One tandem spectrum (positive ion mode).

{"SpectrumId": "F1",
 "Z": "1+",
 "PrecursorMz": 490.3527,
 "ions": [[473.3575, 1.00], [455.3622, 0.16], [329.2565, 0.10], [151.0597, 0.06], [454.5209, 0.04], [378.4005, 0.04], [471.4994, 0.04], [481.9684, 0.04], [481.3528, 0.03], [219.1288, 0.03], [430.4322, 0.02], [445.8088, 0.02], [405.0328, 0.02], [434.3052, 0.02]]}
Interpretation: Ion formula probably C29H48NO5+. Some main peaks are unassigned, so the spectrum may be mixed. RT = 34.7 min

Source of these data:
Organism: Homo sapiens
Instrument: LTQ Orbitrap Velos
Material: primary lung fibroblasts
Method: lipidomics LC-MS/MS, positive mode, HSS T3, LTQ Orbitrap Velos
Treatment: icMERS-CoV infection
Time: 0 h
Project: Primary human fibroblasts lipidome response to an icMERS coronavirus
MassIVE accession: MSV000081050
